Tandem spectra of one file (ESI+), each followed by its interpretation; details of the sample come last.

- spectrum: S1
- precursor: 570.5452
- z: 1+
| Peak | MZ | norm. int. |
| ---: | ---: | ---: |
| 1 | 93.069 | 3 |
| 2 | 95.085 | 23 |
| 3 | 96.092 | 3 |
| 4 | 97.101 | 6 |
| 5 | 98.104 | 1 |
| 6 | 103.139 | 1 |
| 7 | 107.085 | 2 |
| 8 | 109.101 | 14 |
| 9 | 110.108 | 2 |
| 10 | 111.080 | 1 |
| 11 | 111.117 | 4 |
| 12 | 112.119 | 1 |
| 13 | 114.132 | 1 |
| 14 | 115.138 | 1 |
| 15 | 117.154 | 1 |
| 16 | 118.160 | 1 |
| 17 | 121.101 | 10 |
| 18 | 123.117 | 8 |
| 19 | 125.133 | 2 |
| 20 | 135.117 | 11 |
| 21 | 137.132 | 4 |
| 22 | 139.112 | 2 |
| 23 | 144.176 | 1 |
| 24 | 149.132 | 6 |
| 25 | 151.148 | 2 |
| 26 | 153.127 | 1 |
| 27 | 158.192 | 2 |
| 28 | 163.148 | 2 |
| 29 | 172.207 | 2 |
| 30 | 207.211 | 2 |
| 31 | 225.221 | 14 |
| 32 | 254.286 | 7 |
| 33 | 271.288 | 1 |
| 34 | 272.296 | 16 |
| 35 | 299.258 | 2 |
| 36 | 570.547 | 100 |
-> By mass alone: 149.132 C11H17+, 135.117 C10H15+, 123.117 C9H15+, 121.101 C9H13+, 111.117 C8H15+, 109.101 C8H13+, 97.101 C7H13+, 95.085 C7H11+. RT = 22.6 min

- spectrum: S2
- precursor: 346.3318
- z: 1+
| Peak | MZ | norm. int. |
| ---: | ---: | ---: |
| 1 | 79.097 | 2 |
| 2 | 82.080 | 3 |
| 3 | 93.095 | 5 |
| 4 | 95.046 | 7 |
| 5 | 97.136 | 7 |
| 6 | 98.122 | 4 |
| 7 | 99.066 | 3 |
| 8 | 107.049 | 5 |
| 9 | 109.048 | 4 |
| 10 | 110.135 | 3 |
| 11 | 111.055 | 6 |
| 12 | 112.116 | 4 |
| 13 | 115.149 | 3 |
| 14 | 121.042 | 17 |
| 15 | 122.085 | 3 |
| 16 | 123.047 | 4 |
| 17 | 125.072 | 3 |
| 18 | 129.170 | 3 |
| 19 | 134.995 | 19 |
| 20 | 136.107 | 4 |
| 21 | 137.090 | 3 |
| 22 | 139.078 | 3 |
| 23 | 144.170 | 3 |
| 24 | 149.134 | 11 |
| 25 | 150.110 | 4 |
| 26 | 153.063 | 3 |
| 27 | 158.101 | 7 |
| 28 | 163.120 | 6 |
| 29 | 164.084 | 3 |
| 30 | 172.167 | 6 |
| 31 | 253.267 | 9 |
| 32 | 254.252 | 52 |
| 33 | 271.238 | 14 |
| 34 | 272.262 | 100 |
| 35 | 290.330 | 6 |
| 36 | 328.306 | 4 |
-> By mass alone: 111.055 C5H7N2O+, 107.049 C7H7O+. RT = 22.6 min

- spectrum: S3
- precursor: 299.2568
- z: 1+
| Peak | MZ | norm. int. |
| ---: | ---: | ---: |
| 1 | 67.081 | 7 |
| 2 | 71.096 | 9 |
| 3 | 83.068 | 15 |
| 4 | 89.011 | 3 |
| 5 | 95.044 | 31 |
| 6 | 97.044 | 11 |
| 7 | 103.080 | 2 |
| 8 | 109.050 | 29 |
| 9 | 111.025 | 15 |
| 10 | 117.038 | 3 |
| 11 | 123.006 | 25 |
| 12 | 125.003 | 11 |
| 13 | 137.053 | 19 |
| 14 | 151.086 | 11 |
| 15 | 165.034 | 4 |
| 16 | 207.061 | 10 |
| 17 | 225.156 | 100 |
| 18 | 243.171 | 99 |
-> The ion is C18H35O3+. This scan alone may not settle the call. Some main peaks are unassigned, so the spectrum may be mixed. RT = 22.6 min

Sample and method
Sample origin: Homo sapiens
Mass spectrometer: LTQ Velos ETD
Sample: method: lipidomics LC-MS/MS positive mode; clinical group: undiagnosed disease patient or family member; material: cerebrospinal fluid
Project: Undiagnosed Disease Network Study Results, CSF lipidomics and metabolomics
